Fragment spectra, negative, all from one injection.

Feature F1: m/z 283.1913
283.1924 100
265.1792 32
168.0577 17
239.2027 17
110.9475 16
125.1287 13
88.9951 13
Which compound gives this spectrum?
Best ion formula, uncertain: C16H27O4-. This scan alone may not settle the call. The spectrum may be mixed. Retention time: 22.6 min. Energy setting: 25.

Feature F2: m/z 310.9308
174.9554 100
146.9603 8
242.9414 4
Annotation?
Reads as inorganic or metal-containing ion. The spectrum may be mixed. Retention time: 22.6 min. Energy setting: 25.

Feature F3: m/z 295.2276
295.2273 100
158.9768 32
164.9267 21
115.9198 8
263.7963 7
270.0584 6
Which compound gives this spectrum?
Reads as inorganic or metal-containing ion. This scan alone may not settle the call. Retention time: 22.6 min. Energy setting: 25.

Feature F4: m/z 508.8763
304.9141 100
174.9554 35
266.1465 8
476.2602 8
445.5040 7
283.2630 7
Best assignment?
Reads as inorganic or metal-containing ion. Retention time: 22.6 min. Energy setting: 25.

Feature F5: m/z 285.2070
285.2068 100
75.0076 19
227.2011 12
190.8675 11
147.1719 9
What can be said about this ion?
Best ion formula, uncertain: C16H29O4-. Retention time: 22.5 min. Energy setting: 25.

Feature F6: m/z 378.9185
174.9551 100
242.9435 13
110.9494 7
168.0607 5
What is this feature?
Reads as inorganic or metal-containing ion. Retention time: 22.5 min. Energy setting: 25.

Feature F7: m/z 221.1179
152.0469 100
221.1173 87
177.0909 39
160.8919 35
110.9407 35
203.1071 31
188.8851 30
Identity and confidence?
Best ion formula, uncertain: C13H17O3-. The spectrum may be mixed. Retention time: 22.5 min. Energy setting: 25.

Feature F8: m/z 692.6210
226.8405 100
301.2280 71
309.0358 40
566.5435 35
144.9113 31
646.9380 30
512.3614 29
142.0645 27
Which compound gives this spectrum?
Best ion formula, uncertain: C43H82NO5-. This scan alone may not settle the call. Much of the strong signal is not assigned to this ion. Retention time: 22.5 min. Energy setting: 25.

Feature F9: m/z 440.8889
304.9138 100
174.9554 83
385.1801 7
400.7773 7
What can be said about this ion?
Reads as inorganic or metal-containing ion. Retention time: 22.6 min. Energy setting: 25.

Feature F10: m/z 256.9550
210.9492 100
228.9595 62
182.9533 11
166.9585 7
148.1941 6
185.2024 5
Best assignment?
Reads as inorganic or metal-containing ion. Retention time: 22.6 min. Energy setting: 25.

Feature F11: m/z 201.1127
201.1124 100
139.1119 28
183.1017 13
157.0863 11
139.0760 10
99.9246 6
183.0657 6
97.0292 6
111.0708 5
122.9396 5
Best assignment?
Best ion formula, uncertain: C10H17O4-. The spectrum may be mixed. Retention time: 22.6 min. Energy setting: 25.
Assigned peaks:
  97.0292 C5H5O2-
  139.0760 C8H11O2-
  139.1119 C9H15O-
  157.0863 C8H13O3-
  183.1017 C10H15O3-
  201.1124 C10H17O4- precursor

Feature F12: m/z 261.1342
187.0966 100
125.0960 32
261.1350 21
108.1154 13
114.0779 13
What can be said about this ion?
Best ion formula, uncertain: C12H21O6-. This scan alone may not settle the call. The spectrum may be mixed. Retention time: 22.5 min. Energy setting: 25.
Assigned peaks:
  187.0966 C9H15O4-
  261.1350 C12H21O6- precursor

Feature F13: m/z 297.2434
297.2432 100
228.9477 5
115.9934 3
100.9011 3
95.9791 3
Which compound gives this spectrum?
Best ion formula, uncertain: C18H33O3-. This scan alone may not settle the call. Retention time: 22.6 min. Energy setting: 25.

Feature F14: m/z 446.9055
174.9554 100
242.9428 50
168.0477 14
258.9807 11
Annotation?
Reads as inorganic or metal-containing ion. Retention time: 22.6 min. Energy setting: 25.

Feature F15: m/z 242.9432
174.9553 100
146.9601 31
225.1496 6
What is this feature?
Reads as inorganic or metal-containing ion. This scan alone may not settle the call. The spectrum may be mixed. Retention time: 22.5 min. Energy setting: 25.

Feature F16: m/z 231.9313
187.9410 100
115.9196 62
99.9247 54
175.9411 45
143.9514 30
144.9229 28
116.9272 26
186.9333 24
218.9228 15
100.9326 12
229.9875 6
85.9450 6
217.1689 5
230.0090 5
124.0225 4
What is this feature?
Reads as inorganic or metal-containing ion. Retention time: 22.5 min. Energy setting: 25.

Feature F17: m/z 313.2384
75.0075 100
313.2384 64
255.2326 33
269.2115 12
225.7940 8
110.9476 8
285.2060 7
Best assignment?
Ion C18H33O4-, likely [M-H]- of C18H34O4; structure open. Retention time: 22.5 min. Energy setting: 25.

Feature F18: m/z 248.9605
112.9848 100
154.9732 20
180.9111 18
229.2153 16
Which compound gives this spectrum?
Reads as inorganic or metal-containing ion. The spectrum may be mixed. Retention time: 22.6 min. Energy setting: 25.

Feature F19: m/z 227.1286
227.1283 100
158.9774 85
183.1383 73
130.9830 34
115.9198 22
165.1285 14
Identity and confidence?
Composition C12H19O4-; not identified further. The spectrum may be mixed. Retention time: 22.6 min. Energy setting: 25.

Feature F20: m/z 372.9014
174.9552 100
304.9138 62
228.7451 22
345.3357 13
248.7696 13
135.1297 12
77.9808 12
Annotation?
Reads as inorganic or metal-containing ion. Retention time: 22.6 min. Energy setting: 25.

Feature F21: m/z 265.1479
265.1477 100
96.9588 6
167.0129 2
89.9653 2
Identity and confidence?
Best ion formula, uncertain: C12H25O4S-. Retention time: 22.5 min. Energy setting: 25.

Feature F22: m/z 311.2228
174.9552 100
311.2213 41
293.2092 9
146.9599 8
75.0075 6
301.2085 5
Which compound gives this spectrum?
Best ion formula, uncertain: C18H31O4-. This scan alone may not settle the call. Much of the strong signal is not assigned to this ion. The spectrum may be mixed. Retention time: 22.6 min. Energy setting: 25.

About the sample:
Organism: Mus musculus
MS platform: Thermo Q Exactive Plus Orbitrap
Study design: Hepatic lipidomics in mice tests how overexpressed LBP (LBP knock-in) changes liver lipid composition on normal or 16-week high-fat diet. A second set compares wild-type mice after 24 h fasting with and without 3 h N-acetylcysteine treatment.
Run details: material: liver; genotype: wild type; treatment: 24 h fasting then N-acetylcysteine; method: negative mode, reversed phase C18; time: 3 h NAC
Project: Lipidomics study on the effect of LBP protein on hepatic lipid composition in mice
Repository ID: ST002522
